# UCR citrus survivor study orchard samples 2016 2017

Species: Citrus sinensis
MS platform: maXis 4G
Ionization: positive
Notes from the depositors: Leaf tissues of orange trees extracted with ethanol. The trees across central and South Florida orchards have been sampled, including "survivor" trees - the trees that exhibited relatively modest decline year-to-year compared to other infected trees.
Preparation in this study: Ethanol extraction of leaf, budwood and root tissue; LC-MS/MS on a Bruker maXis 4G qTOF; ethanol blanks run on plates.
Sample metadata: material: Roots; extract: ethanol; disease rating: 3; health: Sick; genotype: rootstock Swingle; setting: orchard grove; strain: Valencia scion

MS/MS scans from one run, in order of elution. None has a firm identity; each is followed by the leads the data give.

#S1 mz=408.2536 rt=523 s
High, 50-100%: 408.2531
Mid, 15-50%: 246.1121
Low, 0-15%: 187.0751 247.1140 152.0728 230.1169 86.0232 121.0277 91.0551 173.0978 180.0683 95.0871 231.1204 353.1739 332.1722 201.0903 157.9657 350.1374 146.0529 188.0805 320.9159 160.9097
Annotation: Fragments with one fitting formula: 91.0551 C7H7+, 86.0232 C3H4NO2+. Ranked ion formulas (unconfirmed): C23H38NO3S+ 0.10.

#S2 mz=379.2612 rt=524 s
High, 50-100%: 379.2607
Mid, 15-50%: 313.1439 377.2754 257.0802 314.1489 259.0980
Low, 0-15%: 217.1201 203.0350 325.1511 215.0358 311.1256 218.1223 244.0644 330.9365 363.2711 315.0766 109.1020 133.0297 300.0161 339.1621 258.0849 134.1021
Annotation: Ion formula C24H36NaO2+; adduct and structure open. Another ion of the same compound would help confirm this. Some main peaks are unassigned, so the spectrum may be mixed.

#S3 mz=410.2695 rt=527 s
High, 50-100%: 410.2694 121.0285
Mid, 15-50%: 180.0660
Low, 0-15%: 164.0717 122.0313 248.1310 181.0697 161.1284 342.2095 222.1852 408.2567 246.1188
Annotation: Best ion formula, uncertain: C26H36NO3+.
Fragment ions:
m/z 121.0285 C7H5O2+
m/z 164.0717 C9H10NO2+
m/z 180.0660 C9H10NO3+
m/z 342.2095 C21H28NO3+ loss of C5H8
m/z 410.2694 C26H36NO3+ precursor

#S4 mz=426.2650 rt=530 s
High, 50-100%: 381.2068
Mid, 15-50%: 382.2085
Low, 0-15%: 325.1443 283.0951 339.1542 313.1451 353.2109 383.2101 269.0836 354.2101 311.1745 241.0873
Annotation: Best ion formula, uncertain: C26H36NO4+. A better scan would help confirm this.
Fragment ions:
m/z 283.0951 C17H15O4+ loss of C9H21N
m/z 313.1451 C19H21O4+ loss of C7H15N
m/z 325.1443 C20H21O4+ loss of C6H15N
m/z 353.2109 C23H29O3+ loss of C3H7NO
m/z 381.2068 C24H29O4+ loss of C2H7N

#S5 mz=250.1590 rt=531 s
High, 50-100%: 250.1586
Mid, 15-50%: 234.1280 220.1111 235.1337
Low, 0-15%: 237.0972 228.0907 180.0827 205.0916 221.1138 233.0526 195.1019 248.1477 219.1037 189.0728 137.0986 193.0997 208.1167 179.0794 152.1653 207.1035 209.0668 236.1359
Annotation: Likely formula C18H19N ([M+H]+, ion C18H20N+). A better scan would help confirm this.
Fragment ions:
m/z 220.1111 C16H14N+ loss of C2H6
m/z 234.1280 C17H16N+ loss of CH4
m/z 250.1586 C18H20N+ precursor

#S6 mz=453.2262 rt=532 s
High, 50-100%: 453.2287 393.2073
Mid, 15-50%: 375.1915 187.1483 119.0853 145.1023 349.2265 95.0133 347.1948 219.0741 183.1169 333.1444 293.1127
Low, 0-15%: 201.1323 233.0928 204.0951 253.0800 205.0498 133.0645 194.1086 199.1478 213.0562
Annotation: Best ion formula, uncertain: C27H33O6+. A better scan would help confirm this.

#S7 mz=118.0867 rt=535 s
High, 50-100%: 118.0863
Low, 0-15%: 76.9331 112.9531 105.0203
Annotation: Best ion formula, uncertain: C5H12NO2+.

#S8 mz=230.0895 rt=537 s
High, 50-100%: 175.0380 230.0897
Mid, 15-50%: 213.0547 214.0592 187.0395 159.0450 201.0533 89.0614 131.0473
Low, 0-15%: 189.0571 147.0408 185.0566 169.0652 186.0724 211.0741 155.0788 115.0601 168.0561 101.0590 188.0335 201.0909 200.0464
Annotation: Likely formula C14H12O3 ([M+H]+, ion C14H13O3+). The selected precursor is its M+1 isotope peak.

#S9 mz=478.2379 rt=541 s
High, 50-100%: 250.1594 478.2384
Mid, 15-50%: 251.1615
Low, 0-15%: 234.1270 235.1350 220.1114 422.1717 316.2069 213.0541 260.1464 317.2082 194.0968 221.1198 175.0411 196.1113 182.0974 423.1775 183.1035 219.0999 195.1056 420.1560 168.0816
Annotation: Reads as siloxane background ion. A better scan would help confirm this.

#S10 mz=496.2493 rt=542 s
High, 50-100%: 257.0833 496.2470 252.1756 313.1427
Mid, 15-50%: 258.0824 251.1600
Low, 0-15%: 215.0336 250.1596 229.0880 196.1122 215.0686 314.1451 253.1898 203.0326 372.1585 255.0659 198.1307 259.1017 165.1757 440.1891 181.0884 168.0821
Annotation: Best ion formula, uncertain: C32H34NO4+.
Fragment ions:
m/z 168.0821 C12H10N+
m/z 196.1122 C14H14N+
m/z 203.0326 C11H7O4+
m/z 215.0336 C12H7O4+
m/z 229.0880 C14H13O3+
m/z 250.1596 C18H20N+
m/z 252.1756 C18H22N+
m/z 255.0659 C15H11O4+
m/z 313.1427 C19H21O4+ loss of C13H13N
m/z 372.1585 C24H22NO3+ loss of C8H12O
m/z 440.1891 C28H26NO4+ loss of C4H8
m/z 496.2470 C32H34NO4+ precursor

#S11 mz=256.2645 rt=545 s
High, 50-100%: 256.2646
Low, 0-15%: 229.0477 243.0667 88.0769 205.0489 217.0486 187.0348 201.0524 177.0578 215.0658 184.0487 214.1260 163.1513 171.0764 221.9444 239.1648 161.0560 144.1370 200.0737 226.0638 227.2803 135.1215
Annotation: Best ion formula, uncertain: C16H34NO+. A better scan would help confirm this.

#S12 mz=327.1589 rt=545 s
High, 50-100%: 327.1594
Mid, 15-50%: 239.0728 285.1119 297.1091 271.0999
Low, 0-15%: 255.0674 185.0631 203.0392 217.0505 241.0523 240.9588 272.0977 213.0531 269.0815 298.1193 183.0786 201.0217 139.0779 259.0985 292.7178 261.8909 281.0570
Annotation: Ion formula C20H23O4+; adduct and structure open. A better scan would help confirm this.

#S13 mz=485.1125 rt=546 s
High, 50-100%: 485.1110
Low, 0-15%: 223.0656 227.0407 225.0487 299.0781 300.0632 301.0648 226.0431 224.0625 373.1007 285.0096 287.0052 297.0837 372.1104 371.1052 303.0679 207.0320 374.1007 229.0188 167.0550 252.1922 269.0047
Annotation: Best ion formula, uncertain: C23H21F3N2NaO3S+. Another ion of the same compound would help confirm this.
Fragment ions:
m/z 167.0550 C6H12FO2S+
m/z 226.0431 C12H7F2NNa+
m/z 485.1110 C23H21F3N2NaO3S+ precursor

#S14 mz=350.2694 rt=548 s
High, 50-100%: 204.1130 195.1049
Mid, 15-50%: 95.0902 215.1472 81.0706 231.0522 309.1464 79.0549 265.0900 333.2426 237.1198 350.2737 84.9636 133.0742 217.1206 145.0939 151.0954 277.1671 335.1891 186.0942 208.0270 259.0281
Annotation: Best ion formula, uncertain: C21H36NO3+. Some main peaks are unassigned, so the spectrum may be mixed.

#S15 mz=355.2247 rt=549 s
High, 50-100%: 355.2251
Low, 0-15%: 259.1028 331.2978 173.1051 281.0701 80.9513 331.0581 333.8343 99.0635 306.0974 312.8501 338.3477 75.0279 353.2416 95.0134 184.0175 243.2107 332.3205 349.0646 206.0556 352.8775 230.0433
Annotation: Best ion formula, uncertain: C21H32NaO3+. Another ion of the same compound would help confirm this.

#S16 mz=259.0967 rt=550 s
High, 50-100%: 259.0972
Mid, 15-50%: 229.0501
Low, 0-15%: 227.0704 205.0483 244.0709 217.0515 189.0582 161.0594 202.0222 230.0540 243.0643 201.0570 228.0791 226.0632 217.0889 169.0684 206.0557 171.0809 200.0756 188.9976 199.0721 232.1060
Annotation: Likely formula C15H14O4 ([M+H]+, ion C15H15O4+).
Ranked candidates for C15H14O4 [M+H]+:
Xanthoxyletin, COc1c2c(cc3oc(=O)ccc13)OC(C)(C)C=C2 (0.24)
5-Methoxyseselin, COc1cc2c(c3oc(=O)ccc13)C=CC(C)(C)O2 (0.07)
other (0.69)
Fragment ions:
m/z 161.0594 C10H9O2+ loss of C5H6O2
m/z 171.0809 C12H11O+ loss of C3H4O3
m/z 205.0483 C11H9O4+ loss of C4H6
m/z 217.0515 C12H9O4+ loss of C3H6
m/z 227.0704 C14H11O3+ loss of CH4O
m/z 229.0501 C13H9O4+ loss of C2H6
m/z 243.0643 C14H11O4+ loss of CH4
m/z 259.0972 C15H15O4+ precursor

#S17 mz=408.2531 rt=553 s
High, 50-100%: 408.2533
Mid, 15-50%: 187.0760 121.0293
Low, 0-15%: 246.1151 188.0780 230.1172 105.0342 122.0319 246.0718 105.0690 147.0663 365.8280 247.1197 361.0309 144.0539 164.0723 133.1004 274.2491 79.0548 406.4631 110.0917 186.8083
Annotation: Best ion formula, uncertain: C26H34NO3+. A better scan would help confirm this.
Fragment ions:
m/z 105.0342 C7H5O+
m/z 105.0690 C8H9+
m/z 121.0293 C7H5O2+
m/z 187.0760 C12H11O2+
m/z 230.1172 C14H16NO2+ loss of C12H18O
m/z 246.1151 C14H16NO3+ loss of C12H18
m/z 408.2533 C26H34NO3+ precursor

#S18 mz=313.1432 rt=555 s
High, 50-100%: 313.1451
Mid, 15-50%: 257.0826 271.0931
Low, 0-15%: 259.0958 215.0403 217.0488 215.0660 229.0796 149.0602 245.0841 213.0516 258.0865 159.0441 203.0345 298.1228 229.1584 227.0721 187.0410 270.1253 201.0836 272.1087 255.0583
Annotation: Likely formula C19H20O4 ([M+H]+, ion C19H21O4+).
Fragment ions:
m/z 149.0602 C9H9O2+ loss of C10H12O2
m/z 159.0441 C10H7O2+ loss of C9H14O2
m/z 203.0345 C11H7O4+ loss of C8H14
m/z 217.0488 C12H9O4+ loss of C7H12
m/z 227.0721 C14H11O3+ loss of C5H10O
m/z 229.1584 C16H21O+ loss of C3O3
m/z 257.0826 C15H13O4+ loss of C4H8
m/z 259.0958 C15H15O4+ loss of C4H6
m/z 313.1451 C19H21O4+ precursor

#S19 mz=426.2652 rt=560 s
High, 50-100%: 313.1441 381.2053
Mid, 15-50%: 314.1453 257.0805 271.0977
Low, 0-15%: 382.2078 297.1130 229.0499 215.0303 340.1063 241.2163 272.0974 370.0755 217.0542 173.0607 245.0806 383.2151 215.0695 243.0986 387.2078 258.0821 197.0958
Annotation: Best ion formula, uncertain: C26H36NO4+. A better scan would help confirm this.
Fragment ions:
m/z 229.0499 C13H9O4+ loss of C13H27N
m/z 241.2163 C15H29O2+ loss of C11H7NO2
m/z 257.0805 C15H13O4+ loss of C11H23N
m/z 271.0977 C16H15O4+ loss of C10H21N
m/z 297.1130 C18H17O4+ loss of C8H19N
m/z 313.1441 C19H21O4+ loss of C7H15N
m/z 381.2053 C24H29O4+ loss of C2H7N

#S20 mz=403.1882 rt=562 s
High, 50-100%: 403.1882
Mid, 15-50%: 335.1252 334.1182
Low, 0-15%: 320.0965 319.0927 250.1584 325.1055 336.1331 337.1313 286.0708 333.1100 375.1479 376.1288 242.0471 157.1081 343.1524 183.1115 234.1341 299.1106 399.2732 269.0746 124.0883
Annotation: Best ion formula, uncertain: C24H28NaO4+. A better scan would help confirm this.
Fragment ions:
m/z 319.0927 C18H16NaO4+ loss of C6H12
m/z 333.1100 C19H18NaO4+ loss of C5H10
m/z 335.1252 C19H20NaO4+ loss of C5H8
m/z 403.1882 C24H28NaO4+ precursor

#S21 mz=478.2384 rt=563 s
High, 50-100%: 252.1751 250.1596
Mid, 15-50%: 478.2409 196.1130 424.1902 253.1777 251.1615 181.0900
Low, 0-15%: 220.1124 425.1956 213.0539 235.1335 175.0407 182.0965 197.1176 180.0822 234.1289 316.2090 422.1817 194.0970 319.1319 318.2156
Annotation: Ranked ion formulas (unconfirmed): C20H36N3O10+ 0.18.

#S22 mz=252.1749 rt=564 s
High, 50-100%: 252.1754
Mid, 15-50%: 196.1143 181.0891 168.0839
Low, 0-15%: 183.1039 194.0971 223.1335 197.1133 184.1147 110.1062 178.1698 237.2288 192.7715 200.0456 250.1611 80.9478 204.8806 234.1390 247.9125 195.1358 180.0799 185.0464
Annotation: Likely formula C18H21N ([M+H]+, ion C18H22N+).
